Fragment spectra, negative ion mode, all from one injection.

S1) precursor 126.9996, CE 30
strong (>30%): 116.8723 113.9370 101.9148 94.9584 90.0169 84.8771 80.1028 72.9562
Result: Reads as inorganic or metal-containing ion. (p = 0.65). Retention 226 s.

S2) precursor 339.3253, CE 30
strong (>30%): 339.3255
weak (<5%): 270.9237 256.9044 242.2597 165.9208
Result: Ion formula probably C22H43O2-. Retention 219 s.

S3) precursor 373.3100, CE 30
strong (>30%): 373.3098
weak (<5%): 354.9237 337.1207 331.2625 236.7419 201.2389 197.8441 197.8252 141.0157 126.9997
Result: Ion formula probably C25H41O2-. Retention 224 s.

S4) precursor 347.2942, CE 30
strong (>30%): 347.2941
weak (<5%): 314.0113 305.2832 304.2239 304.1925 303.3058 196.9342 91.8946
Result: Tentatively 5-Heptadecylresorcinol, CCCCCCCCCCCCCCCCCc1cc(O)cc(O)c1 or a related isomer (C23H40O2, [M-H]-). Retention 221 s.

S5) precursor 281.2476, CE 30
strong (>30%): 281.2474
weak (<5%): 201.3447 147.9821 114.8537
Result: Ion formula probably C18H33O2-. This scan alone may not settle the call. Retention 219 s.

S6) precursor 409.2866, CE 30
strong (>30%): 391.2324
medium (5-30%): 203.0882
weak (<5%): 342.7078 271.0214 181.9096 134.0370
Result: Ion formula probably C25H42ClO2-. Another ion of the same compound would help confirm this. Much of the strong signal is not assigned to this ion. Retention 224 s.

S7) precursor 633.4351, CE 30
strong (>30%): 525.7498 516.8086 119.0335 [C4H7O4-] 101.0228 [C4H5O3-] 89.0228 [C3H5O3-] 71.0125 [C3H3O2-]
medium (5-30%): 304.2118 295.2824 130.1017 113.0224
Result: Ion formula probably C37H61O8-. This scan alone may not settle the call. (p = 0.71). Retention 221 s.

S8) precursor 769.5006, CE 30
strong (>30%): 279.2318 [C18H31O2-]
medium (5-30%): 769.4988 [C42H74O10P- (precursor)]
weak (<5%): 152.9944
Result: Ion C42H74O10P-, likely [M-H]- of C42H75O10P; structure open. Likely class: Glycerophospholipids. (p = 0.72). Retention 222 s.

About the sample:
Species: Homo sapiens
Instrument: Thermo Q Exactive Plus Orbitrap
Method: CSH, negative mode
Time: time point 13
Material: jejunum lumen supernatant
This injection: factor: Time point 13
Study: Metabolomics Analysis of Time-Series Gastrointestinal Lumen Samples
